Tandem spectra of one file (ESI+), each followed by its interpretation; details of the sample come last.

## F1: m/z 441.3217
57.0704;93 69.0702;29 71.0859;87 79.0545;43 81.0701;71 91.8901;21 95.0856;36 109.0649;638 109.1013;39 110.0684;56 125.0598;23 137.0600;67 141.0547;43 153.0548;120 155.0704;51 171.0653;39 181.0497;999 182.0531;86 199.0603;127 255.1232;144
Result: Tentative composition C25H45O6+. tR 6.9 min.
Structure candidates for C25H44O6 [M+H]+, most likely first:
3,4-bis(2-ethylhexoxycarbonyl)cyclohexane-1-carboxylic acid, CCCCC(CC)COC(=O)C1CCC(C(=O)O)CC1C(=O)OCC(CC)CCCC (0.09)
3,5-bis(2-ethylhexoxycarbonyl)cyclohexane-1-carboxylic acid, CCCCC(CC)COC(=O)C1CC(C(=O)O)CC(C(=O)OCC(CC)CCCC)C1 (0.05)
2,5-bis(2-ethylhexoxycarbonyl)cyclohexane-1-carboxylic acid, CCCCC(CC)COC(=O)C1CCC(C(=O)OCC(CC)CCCC)C(C(=O)O)C1 (0.05)
CC(C)CCCCCOC(=O)C1CCC(C(=O)O)CC1C(=O)OCCCCCC(C)C (0.04)
3,4-bis(octoxycarbonyl)cyclohexane-1-carboxylic acid, CCCCCCCCOC(=O)C1CCC(C(=O)O)CC1C(=O)OCCCCCCCC (0.03)
other (0.74)
Fragment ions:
57.0704 = C4H9+
71.0859 = C5H11+
79.0545 = C6H7+
81.0701 = C6H9+
109.0649 = C7H9O+
137.0600 = C8H9O2+
141.0547 = C7H9O3+
153.0548 = C8H9O3+
155.0704 = C8H11O3+
181.0497 = C9H9O4+
199.0603 = C9H11O5+
255.1232 = C13H19O5+

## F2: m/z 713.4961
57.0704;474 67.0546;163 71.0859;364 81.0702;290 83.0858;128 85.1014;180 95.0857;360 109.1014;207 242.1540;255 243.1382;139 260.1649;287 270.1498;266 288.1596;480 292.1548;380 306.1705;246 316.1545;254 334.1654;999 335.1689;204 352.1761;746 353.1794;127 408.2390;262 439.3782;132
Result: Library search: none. Candidate ion formulas, none certain: C38H69N2O10+ (96% of fragment height). Fragments with one fitting formula: 109.1014 C8H13+, 95.0857 C7H11+, 85.1014 C6H13+, 83.0858 C6H11+, 81.0702 C6H9+, 71.0859 C5H11+, 67.0546 C5H7+, 57.0704 C4H9+. tR 6.9 min.

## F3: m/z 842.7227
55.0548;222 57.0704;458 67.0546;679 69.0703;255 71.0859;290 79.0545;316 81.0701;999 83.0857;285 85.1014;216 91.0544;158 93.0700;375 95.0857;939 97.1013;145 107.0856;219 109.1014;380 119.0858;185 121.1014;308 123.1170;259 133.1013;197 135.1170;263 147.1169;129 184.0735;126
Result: Tentative composition C53H96NO6+. tR 6.9 min.
Fragment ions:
55.0548 = C4H7+
57.0704 = C4H9+
67.0546 = C5H7+
69.0703 = C5H9+
71.0859 = C5H11+
79.0545 = C6H7+
81.0701 = C6H9+
83.0857 = C6H11+
85.1014 = C6H13+
91.0544 = C7H7+
93.0700 = C7H9+
95.0857 = C7H11+
97.1013 = C7H13+
107.0856 = C8H11+
109.1014 = C8H13+
119.0858 = C9H11+
121.1014 = C9H13+
123.1170 = C9H15+
133.1013 = C10H13+
135.1170 = C10H15+
147.1169 = C11H15+
184.0735 = C9H12O4+•

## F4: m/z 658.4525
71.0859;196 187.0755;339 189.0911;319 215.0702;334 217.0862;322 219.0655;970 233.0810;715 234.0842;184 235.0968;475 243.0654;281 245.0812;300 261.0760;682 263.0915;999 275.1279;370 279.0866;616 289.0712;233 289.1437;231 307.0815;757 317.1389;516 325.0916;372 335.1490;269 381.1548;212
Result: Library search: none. Formula: undetermined. Fragments with one fitting formula: 71.0859 C5H11+. tR 7.0 min.

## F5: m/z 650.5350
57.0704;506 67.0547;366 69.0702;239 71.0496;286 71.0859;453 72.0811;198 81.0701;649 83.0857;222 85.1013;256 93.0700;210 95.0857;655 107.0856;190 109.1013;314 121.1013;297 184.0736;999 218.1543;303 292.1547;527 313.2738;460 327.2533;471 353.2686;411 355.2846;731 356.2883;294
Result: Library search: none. Formula: undetermined. Fragments with one fitting formula: 121.1013 C9H13+, 109.1013 C8H13+, 107.0856 C8H11+, 95.0857 C7H11+, 93.0700 C7H9+, 85.1013 C6H13+, 83.0857 C6H11+, 81.0701 C6H9+, 72.0811 C4H10N+, 71.0859 C5H11+, 71.0496 C4H7O+, 69.0702 C5H9+, 67.0547 C5H7+, 57.0704 C4H9+. tR 7.0 min.

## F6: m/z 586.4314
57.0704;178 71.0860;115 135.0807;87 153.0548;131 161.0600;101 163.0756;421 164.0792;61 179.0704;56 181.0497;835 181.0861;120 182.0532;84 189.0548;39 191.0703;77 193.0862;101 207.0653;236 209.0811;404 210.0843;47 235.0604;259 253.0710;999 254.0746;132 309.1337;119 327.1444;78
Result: Ion C32H60NO8+, likely [M+NH4]+ of C32H56O8; structure open. tR 7.0 min.
Fragment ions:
57.0704 = C4H9+
71.0860 = C5H11+
135.0807 = C9H11O+
153.0548 = C8H9O3+
161.0600 = C10H9O2+
163.0756 = C10H11O2+
179.0704 = C10H11O3+
181.0497 = C9H9O4+
181.0861 = C10H13O3+
191.0703 = C11H11O3+
193.0862 = C11H13O3+
207.0653 = C11H11O4+
209.0811 = C11H13O4+
235.0604 = C12H11O5+
253.0710 = C12H13O6+
309.1337 = C16H21O6+

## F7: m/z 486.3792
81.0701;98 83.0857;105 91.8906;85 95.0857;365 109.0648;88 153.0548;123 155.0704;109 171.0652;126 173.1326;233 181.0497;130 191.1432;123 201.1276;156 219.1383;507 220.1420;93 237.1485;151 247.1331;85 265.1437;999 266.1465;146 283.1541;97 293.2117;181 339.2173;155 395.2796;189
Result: Ion C27H52NO6+, likely [M+NH4]+ of C27H48O6; structure open. Class: Fatty Acyls. tR 7.0 min.
Fragment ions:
81.0701 = C6H9+
83.0857 = C6H11+
95.0857 = C7H11+
109.0648 = C7H9O+
153.0548 = C8H9O3+
155.0704 = C8H11O3+
171.0652 = C8H11O4+
173.1326 = C13H17+
181.0497 = C9H9O4+
191.1432 = C13H19O+
201.1276 = C14H17O+
219.1383 = C14H19O2+
237.1485 = C14H21O3+
247.1331 = C15H19O3+
265.1437 = C15H21O4+

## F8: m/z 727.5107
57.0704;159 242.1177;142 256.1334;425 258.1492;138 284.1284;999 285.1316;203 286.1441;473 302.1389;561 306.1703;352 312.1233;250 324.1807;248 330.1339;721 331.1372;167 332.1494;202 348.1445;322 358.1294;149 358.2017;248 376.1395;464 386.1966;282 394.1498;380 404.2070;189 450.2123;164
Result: Tentative composition C39H71N2O10+. Another ion of the same compound would help confirm this. tR 7.0 min.
Fragment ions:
57.0704 = C4H9+
242.1177 = C15H16NO2+
256.1334 = C16H18NO2+
258.1492 = C16H20NO2+
284.1284 = C17H18NO3+
286.1441 = C17H20NO3+
302.1389 = C17H20NO4+
306.1703 = C17H24NO4+
312.1233 = C18H18NO4+
324.1807 = C17H26NO5+
330.1339 = C18H20NO5+
332.1494 = C18H22NO5+
348.1445 = C18H22NO6+
358.1294 = C19H20NO6+
358.2017 = C21H28NO4+
376.1395 = C19H22NO7+
386.1966 = C22H28NO5+
394.1498 = C19H24NO8+

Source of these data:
Species: Mus musculus
Acquired on: Q Exactive
Method: C18 positive mode DDA Q Exactive
Project: Maternal Infant Mouse Antibiotics
Accession: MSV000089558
